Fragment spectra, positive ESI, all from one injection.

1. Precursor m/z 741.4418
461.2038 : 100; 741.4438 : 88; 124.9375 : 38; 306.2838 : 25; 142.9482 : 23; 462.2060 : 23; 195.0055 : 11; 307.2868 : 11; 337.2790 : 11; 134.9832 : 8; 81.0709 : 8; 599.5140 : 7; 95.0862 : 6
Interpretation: Fragments with one fitting formula: 95.0862 C7H11+, 81.0709 C6H9+. RT = 6.6 min

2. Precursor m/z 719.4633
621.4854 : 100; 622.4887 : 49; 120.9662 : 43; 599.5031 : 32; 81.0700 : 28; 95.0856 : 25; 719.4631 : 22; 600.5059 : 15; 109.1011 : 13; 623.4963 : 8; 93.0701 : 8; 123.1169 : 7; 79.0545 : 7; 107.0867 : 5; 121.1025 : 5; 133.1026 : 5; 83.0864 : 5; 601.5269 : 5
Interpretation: Tentative composition C39H69NaO8P+. (p = 0.55). RT = 6.6 min.
Peak formulas, by exact mass: m/z 79.0545 C6H7+ | m/z 81.0700 C6H9+ | m/z 83.0864 C6H11+ | m/z 93.0701 C7H9+ | m/z 95.0856 C7H11+ | m/z 109.1011 C8H13+ | m/z 123.1169 C9H15+ | m/z 599.5031 C37H68NaO4+ loss of C2HO4P | m/z 621.4854 C39H66NaO4+ loss of H3PO4 | m/z 719.4631 precursor

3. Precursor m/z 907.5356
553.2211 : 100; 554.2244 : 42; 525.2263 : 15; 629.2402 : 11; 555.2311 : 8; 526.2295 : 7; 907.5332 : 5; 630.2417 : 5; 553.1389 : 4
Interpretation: Tentative composition C55H72N4NaO6+. (p = 0.51). RT = 6.7 min.
Peak formulas, by exact mass: m/z 553.1389 C32H22N2NaO6+ | m/z 555.2311 C36H31N2O4+ | m/z 907.5332 precursor
Ranked candidates for C55H72N4O6 [M+Na]+: Pheophytin-b, C=Cc1c(C)c2cc3nc(c4c5[nH]c(cc6nc(cc1[nH]2)C(C=O)=C6CC)c(C)c5C(=O)C4C(=O)OC)C(CCC(=O)OCC=C(C)CCCC(C)CCCC(C)CCCC(C)C)C3C (0.13) | none of these (0.87)

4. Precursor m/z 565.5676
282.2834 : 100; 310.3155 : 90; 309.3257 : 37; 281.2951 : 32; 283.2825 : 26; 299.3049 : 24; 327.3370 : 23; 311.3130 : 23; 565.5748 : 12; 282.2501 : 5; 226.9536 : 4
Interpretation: Ion formula C36H73N2O2+; adduct and structure open. A better scan would help confirm this. Much of the strong signal is not assigned to this ion. RT = 6.7 min

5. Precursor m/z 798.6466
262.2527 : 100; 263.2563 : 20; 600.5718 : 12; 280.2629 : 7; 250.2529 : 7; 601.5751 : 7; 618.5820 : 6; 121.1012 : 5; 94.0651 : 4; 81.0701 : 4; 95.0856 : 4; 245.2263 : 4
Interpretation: Tentatively the lipid HexCer 40:2;O3 (C46H87NO9, [M+H]+). (p = 0.51). RT = 6.5 min.
Peak formulas, by exact mass: m/z 81.0701 C6H9+ | m/z 94.0651 C6H8N+ | m/z 95.0856 C7H11+ | m/z 121.1012 C9H13+ | m/z 245.2263 C18H29+ | m/z 250.2529 C17H32N+ | m/z 262.2527 C18H32N+ | m/z 280.2629 C18H34NO+ | m/z 600.5718 C40H74NO2+ loss of C6H14O7 | m/z 601.5751 C37H77O5+ loss of C9H11NO4 | m/z 618.5820 C40H76NO3+ loss of C6H12O6

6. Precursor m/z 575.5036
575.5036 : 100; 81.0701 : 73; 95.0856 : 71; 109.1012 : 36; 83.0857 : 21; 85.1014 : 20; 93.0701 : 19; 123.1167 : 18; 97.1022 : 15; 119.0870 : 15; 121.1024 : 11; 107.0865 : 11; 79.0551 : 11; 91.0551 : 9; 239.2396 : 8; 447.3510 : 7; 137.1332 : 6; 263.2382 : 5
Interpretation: Tentative composition C37H67O4+. The call may need more than this one scan. (p = 0.69). RT = 6.7 min.
Peak formulas, by exact mass: m/z 79.0551 C6H7+ | m/z 81.0701 C6H9+ | m/z 83.0857 C6H11+ | m/z 85.1014 C6H13+ | m/z 91.0551 C7H7+ | m/z 93.0701 C7H9+ | m/z 95.0856 C7H11+ | m/z 97.1022 C7H13+ | m/z 107.0865 C8H11+ | m/z 109.1012 C8H13+ | m/z 123.1167 C9H15+ | m/z 137.1332 C10H17+ | m/z 263.2382 C18H31O+ | m/z 575.5036 precursor

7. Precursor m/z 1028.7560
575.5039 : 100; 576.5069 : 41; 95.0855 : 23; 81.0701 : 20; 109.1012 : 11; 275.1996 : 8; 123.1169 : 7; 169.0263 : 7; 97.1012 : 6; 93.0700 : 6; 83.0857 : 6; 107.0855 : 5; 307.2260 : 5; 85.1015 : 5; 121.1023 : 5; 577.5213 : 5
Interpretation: Fragments with one fitting formula: 123.1169 C9H15+, 109.1012 C8H13+, 107.0855 C8H11+, 97.1012 C7H13+, 95.0855 C7H11+, 93.0700 C7H9+, 83.0857 C6H11+, 81.0701 C6H9+. RT = 6.6 min

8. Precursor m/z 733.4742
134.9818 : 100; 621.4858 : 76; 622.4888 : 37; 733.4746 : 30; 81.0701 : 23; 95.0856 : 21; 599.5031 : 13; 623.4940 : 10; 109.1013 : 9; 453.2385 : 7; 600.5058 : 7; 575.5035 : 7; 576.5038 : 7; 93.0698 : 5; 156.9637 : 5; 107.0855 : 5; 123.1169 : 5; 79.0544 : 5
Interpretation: Tentatively CCCCCC=CCC=CCCCCCCCC(=O)OCC(COP(=O)(O)OC)OC(=O)CCCCCCCC=CCC=CCCCCC or a related isomer (C40H71O8P, [M+Na]+). (p = 0.61). RT = 6.7 min.
Peak formulas, by exact mass: m/z 79.0544 C6H7+ | m/z 81.0701 C6H9+ | m/z 93.0698 C7H9+ | m/z 95.0856 C7H11+ | m/z 107.0855 C8H11+ | m/z 109.1013 C8H13+ | m/z 123.1169 C9H15+ | m/z 134.9818 CH5NaO4P+ | m/z 733.4746 precursor
Ranked candidates for C40H71O8P [M+Na]+: CCCCCC=CCC=CCCCCCCCC(=O)OCC(COP(=O)(O)OC)OC(=O)CCCCCCCC=CCC=CCCCCC (0.61) | CCC=CCC=CCC=CCCCCCCCCCC(=O)OC(COC(=O)CCCCCCCC=CCCCCCC)COP(=O)(O)OC (0.04) | none of these (0.35)

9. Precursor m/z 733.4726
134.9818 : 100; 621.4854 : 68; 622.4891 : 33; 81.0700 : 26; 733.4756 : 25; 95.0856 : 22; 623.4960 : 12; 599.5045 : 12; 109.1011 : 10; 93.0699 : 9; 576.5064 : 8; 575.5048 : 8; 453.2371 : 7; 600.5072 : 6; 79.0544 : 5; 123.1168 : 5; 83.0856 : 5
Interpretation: Fragments with one fitting formula: 123.1168 C9H15+, 109.1011 C8H13+, 95.0856 C7H11+, 93.0699 C7H9+, 81.0700 C6H9+, 79.0544 C6H7+. RT = 6.6 min

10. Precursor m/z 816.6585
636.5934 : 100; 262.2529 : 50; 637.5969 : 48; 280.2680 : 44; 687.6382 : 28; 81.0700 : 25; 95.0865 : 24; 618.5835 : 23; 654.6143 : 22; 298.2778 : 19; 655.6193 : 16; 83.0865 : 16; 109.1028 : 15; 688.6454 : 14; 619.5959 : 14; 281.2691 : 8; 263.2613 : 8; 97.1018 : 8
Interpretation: Likely formula C46H89NO10 ([M+H]+, ion C46H90NO10+). (p = 0.80). RT = 6.7 min.
Peak formulas, by exact mass: m/z 81.0700 C6H9+ | m/z 83.0865 C6H11+ | m/z 95.0865 C7H11+ | m/z 97.1018 C7H13+ | m/z 262.2529 C18H32N+ | m/z 618.5835 C40H76NO3+ loss of C6H14O7 | m/z 636.5934 C40H78NO4+ loss of C6H12O6 | m/z 688.6454 C41H86NO6+ loss of C5H4O4

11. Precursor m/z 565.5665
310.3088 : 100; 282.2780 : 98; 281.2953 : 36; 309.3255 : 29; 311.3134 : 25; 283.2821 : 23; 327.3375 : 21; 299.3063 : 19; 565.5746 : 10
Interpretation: [M+H]+ of C36H72N2O2; probably N-[2-(hexadecanoylamino)ethyl]octadecanamide, CCCCCCCCCCCCCCCCCC(=O)NCCNC(=O)CCCCCCCCCCCCCCC or a near isomer. Likely class: Fatty Acyls. (p = 0.73). RT = 6.6 min.
Peak formulas, by exact mass: m/z 281.2953 C18H37N2+ | m/z 282.2780 C18H36NO+ | m/z 299.3063 C18H39N2O+ | m/z 309.3255 C20H41N2+ | m/z 310.3088 C20H40NO+ | m/z 327.3375 C20H43N2O+
Ranked candidates for C36H72N2O2 [M+H]+: N-[2-(hexadecanoylamino)ethyl]octadecanamide, CCCCCCCCCCCCCCCCCC(=O)NCCNC(=O)CCCCCCCCCCCCCCC (0.73) | none of these (0.27)

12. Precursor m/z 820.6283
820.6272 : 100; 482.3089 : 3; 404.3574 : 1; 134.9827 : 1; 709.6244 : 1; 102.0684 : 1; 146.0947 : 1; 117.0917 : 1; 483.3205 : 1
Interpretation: Probably HexCer 40:2;O3, C46H87NO9, as [M+Na]+. Another ion of the same compound would help confirm this. (p = 0.90). RT = 6.6 min.
Peak formulas, by exact mass: m/z 117.0917 C6H13O2+ | m/z 146.0947 C8H13NNa+ | m/z 483.3205 C26H45NO7+• | m/z 820.6272 precursor

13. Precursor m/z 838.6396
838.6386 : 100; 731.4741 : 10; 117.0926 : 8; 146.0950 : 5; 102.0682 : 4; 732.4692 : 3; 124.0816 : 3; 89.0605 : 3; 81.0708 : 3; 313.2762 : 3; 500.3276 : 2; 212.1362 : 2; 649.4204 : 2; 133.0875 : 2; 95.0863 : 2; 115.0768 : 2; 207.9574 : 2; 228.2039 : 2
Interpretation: Tentative composition C46H89NNaO10+. Another ion of the same compound would help confirm this. RT = 6.6 min

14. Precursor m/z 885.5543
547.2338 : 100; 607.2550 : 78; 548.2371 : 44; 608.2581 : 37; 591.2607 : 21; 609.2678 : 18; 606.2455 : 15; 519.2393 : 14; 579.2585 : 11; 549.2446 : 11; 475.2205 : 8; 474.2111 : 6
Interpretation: Likely formula C55H72N4O6 ([M+H]+, ion C55H73N4O6+). Likely class: Tetrapyrroles and derivatives. A better scan would help confirm this. (p = 0.83). RT = 6.6 min.
Peak formulas, by exact mass: m/z 475.2205 C28H31N2O5+ | m/z 519.2393 C32H31N4O3+ | m/z 547.2338 C33H31N4O4+ | m/z 579.2585 C34H35N4O5+ | m/z 591.2607 C35H35N4O5+ | m/z 606.2455 C35H34N4O6+• | m/z 607.2550 C35H35N4O6+ | m/z 609.2678 C35H37N4O6+
Ranked candidates for C55H72N4O6 [M+H]+: C=CC1=C(C)C2=NC1=CC1=NC(=C(CC)C1=CO)C=c1[nH]c3c(c1C)C(=O)C(C(=O)OC)C=3C1=NC(=C2)C(C)C1CCC(=O)OCC=C(C)CCCC(C)CCCC(C)CCCC(C)C (0.30) | C=CC1=C(C)C2=NC1=CC1=NC(=CC3=NC4=C(C5=NC(=C2)C(C)C5CCC(=O)OCC=C(C)CCCC(C)CCCC(C)CCCC(C)C)C(O)(C(=O)OC)C(=O)C4=C3C)C(CC)=C1C (0.06) | C=CC1=C2C=C3N=C(C=c4[nH]c5c(c4C)C(=O)C(C(=O)OC)C=5C4=NC(=CC(=N2)C1=CO)C(C)C4CCC(=O)OCC=C(C)CCCC(C)CCCC(C)CCCC(C)C)C(CC)=C3C (0.03) | none of these (0.61)

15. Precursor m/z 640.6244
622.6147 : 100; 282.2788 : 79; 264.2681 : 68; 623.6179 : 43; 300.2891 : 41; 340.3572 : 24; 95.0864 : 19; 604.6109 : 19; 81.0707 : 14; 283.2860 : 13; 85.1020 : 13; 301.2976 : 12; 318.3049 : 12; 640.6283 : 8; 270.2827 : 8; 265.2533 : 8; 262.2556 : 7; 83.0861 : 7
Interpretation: Probably Cer 40:0;O3, C40H81NO4, as [M+H]+. (p = 0.75). RT = 6.6 min.
Peak formulas, by exact mass: m/z 81.0707 C6H9+ | m/z 83.0861 C6H11+ | m/z 85.1020 C6H13+ | m/z 95.0864 C7H11+ | m/z 264.2681 C18H34N+ | m/z 265.2533 C18H33O+ | m/z 282.2788 C18H36NO+ | m/z 300.2891 C18H38NO2+ | m/z 340.3572 C22H46NO+ | m/z 622.6147 C40H80NO3+ loss of H2O | m/z 640.6283 precursor

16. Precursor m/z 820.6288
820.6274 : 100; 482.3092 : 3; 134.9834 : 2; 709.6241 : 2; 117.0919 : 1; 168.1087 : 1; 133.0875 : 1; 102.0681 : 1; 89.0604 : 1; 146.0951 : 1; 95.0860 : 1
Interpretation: Probably HexCer 40:2;O3, C46H87NO9, as [M+Na]+. Another ion of the same compound would help confirm this. (p = 0.87). RT = 6.7 min.
Peak formulas, by exact mass: m/z 95.0860 C7H11+ | m/z 117.0919 C6H13O2+ | m/z 820.6274 precursor

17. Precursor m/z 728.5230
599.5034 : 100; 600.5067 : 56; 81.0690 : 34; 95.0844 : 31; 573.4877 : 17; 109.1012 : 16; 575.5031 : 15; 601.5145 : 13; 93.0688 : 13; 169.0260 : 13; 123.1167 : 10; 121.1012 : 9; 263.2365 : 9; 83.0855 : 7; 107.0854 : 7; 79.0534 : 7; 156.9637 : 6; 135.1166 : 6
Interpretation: [M+NH4]+ of C40H71O8P; probably CCCCCC=CCC=CCCCCCCCC(=O)OCC(COP(=O)(O)OC)OC(=O)CCCCCCCC=CCC=CCCCCC or a near isomer. (p = 0.71). RT = 6.6 min.
Peak formulas, by exact mass: m/z 79.0534 C6H7+ | m/z 81.0690 C6H9+ | m/z 83.0855 C6H11+ | m/z 107.0854 C8H11+ | m/z 109.1012 C8H13+ | m/z 121.1012 C9H13+ | m/z 123.1167 C9H15+ | m/z 135.1166 C10H15+ | m/z 169.0260 C4H10O5P+ | m/z 263.2365 C18H31O+ | m/z 573.4877 C37H65O4+ loss of C3H10NO4P | m/z 575.5031 C37H67O4+ loss of C3H8NO4P | m/z 599.5034 C39H67O4+ loss of CH8NO4P
Ranked candidates for C40H71O8P [M+NH4]+: CCCCCC=CCC=CCCCCCCCC(=O)OCC(COP(=O)(O)OC)OC(=O)CCCCCCCC=CCC=CCCCCC (0.71) | CCC=CCC=CCC=CCCCCCCCCCC(=O)OC(COC(=O)CCCCCCCC=CCCCCCC)COP(=O)(O)OC (0.03) | none of these (0.26)

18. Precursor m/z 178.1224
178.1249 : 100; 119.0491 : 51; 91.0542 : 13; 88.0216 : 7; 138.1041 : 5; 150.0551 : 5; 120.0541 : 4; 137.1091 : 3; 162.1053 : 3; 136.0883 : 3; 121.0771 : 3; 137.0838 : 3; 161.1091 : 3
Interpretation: Mass differences fit C3H9N to 119.0491. Fragments with one fitting formula: 91.0542 C7H7+. Possible markers: 91.0542 (benzyl or tropylium). Formula candidates: C11H16NO+ (score 0.39, explains 45%). RT = 6.6 min

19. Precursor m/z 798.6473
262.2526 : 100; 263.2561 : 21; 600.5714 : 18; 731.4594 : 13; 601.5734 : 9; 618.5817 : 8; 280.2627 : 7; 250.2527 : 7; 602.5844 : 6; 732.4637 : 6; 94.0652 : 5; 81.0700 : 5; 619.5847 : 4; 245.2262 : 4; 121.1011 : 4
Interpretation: Tentatively the lipid HexCer 40:2;O3 (C46H87NO9, [M+H]+). A better scan would help confirm this. (p = 0.57). RT = 6.6 min.
Peak formulas, by exact mass: m/z 81.0700 C6H9+ | m/z 94.0652 C6H8N+ | m/z 121.1011 C9H13+ | m/z 245.2262 C18H29+ | m/z 250.2527 C17H32N+ | m/z 262.2526 C18H32N+ | m/z 280.2627 C18H34NO+ | m/z 600.5714 C40H74NO2+ loss of C6H14O7 | m/z 602.5844 C40H76NO2+ loss of C6H12O7 | m/z 618.5817 C40H76NO3+ loss of C6H12O6 | m/z 619.5847 C44H75O+ loss of C2H13NO8

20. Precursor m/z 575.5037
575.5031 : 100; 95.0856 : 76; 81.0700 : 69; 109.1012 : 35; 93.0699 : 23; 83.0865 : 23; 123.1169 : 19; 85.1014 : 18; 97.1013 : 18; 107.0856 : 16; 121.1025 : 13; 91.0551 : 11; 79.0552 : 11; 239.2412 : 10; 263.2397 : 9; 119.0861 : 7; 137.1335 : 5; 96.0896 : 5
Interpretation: Tentative composition C37H67O4+. The call may need more than this one scan. (p = 0.70). RT = 6.5 min.
Peak formulas, by exact mass: m/z 79.0552 C6H7+ | m/z 81.0700 C6H9+ | m/z 83.0865 C6H11+ | m/z 85.1014 C6H13+ | m/z 91.0551 C7H7+ | m/z 93.0699 C7H9+ | m/z 95.0856 C7H11+ | m/z 97.1013 C7H13+ | m/z 107.0856 C8H11+ | m/z 109.1012 C8H13+ | m/z 119.0861 C9H11+ | m/z 123.1169 C9H15+ | m/z 137.1335 C10H17+ | m/z 575.5031 precursor

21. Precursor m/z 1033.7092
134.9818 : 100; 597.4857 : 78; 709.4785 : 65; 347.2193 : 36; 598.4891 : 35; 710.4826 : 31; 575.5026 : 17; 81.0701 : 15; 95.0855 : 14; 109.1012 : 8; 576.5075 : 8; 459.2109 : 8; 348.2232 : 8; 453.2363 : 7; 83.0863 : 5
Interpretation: Fragments with one fitting formula: 109.1012 C8H13+, 95.0855 C7H11+, 83.0863 C6H11+, 81.0701 C6H9+. RT = 6.6 min

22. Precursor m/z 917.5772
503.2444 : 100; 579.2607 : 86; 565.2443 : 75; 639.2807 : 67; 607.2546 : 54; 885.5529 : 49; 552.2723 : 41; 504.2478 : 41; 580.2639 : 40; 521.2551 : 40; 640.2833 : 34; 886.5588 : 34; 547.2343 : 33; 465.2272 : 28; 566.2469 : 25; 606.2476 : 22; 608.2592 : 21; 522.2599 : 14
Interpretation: Mass differences fit CH4O to 885.5529. RT = 6.6 min

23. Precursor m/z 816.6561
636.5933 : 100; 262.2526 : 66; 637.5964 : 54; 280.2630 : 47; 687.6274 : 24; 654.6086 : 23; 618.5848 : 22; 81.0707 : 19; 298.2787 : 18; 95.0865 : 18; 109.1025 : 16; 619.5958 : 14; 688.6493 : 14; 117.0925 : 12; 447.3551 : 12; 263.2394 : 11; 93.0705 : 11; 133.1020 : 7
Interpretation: Likely formula C46H89NO10 ([M+H]+, ion C46H90NO10+). (p = 0.82). RT = 6.6 min.
Peak formulas, by exact mass: m/z 81.0707 C6H9+ | m/z 93.0705 C7H9+ | m/z 95.0865 C7H11+ | m/z 133.1020 C10H13+ | m/z 262.2526 C18H32N+ | m/z 280.2630 C18H34NO+ | m/z 618.5848 C40H76NO3+ loss of C6H14O7 | m/z 636.5933 C40H78NO4+ loss of C6H12O6 | m/z 687.6274 C45H83O4+ loss of CH7NO6 | m/z 688.6493 C41H86NO6+ loss of C5H4O4

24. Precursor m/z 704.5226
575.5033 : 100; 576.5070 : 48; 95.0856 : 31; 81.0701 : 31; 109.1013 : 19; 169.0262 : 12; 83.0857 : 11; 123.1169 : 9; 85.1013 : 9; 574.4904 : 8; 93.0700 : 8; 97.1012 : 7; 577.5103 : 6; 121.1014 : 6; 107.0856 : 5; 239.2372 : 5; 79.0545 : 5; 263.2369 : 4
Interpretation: Likely formula C38H71O8P ([M+NH4]+, ion C38H75NO8P+). Likely class: Glycerophospholipids. (p = 0.97). RT = 6.7 min.
Peak formulas, by exact mass: m/z 79.0545 C6H7+ | m/z 81.0701 C6H9+ | m/z 83.0857 C6H11+ | m/z 85.1013 C6H13+ | m/z 93.0700 C7H9+ | m/z 95.0856 C7H11+ | m/z 97.1012 C7H13+ | m/z 107.0856 C8H11+ | m/z 109.1013 C8H13+ | m/z 121.1014 C9H13+ | m/z 123.1169 C9H15+ | m/z 169.0262 C4H10O5P+ | m/z 239.2372 C16H31O+ | m/z 263.2369 C18H31O+ | m/z 575.5033 C37H67O4+ loss of CH8NO4P
Ranked candidates for C38H71O8P [M+NH4]+: CCCCCC=CCC=CCCCCCCCC(=O)OC(COC(=O)CCCCCCCCCCCCCCC)COP(=O)(O)OC (0.30) | CCCCCC=CCC=CCCCCCCCC(=O)OCC(COP(=O)(O)OC)OC(=O)CCCCCCCCCCCCCCC (in silico) (0.04) | none of these (0.66)

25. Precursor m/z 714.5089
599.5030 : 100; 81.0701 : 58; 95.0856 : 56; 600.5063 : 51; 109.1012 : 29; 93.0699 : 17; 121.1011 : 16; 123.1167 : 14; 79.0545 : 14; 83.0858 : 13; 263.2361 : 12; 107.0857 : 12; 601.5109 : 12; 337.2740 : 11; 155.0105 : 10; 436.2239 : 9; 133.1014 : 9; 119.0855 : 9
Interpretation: Tentative composition C39H73NO8P+. (p = 0.83). RT = 6.5 min.
Peak formulas, by exact mass: m/z 79.0545 C6H7+ | m/z 81.0701 C6H9+ | m/z 83.0858 C6H11+ | m/z 93.0699 C7H9+ | m/z 95.0856 C7H11+ | m/z 107.0857 C8H11+ | m/z 109.1012 C8H13+ | m/z 119.0855 C9H11+ | m/z 121.1011 C9H13+ | m/z 123.1167 C9H15+ | m/z 133.1014 C10H13+ | m/z 155.0105 C3H8O5P+ | m/z 263.2361 C18H31O+ | m/z 337.2740 C21H37O3+

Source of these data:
Sample origin: Zea mays with Bacillus subtilis
Instrument: Q-Exactive
Preparation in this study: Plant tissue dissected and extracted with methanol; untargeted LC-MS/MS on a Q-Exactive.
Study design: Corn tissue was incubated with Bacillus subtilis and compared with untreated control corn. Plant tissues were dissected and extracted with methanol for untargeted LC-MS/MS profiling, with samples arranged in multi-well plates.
Sample: material: corn plant tissue; treatment: Bacillus subtilis inoculation; extract: methanol
Dataset: Corn-Bacillus Interaction V
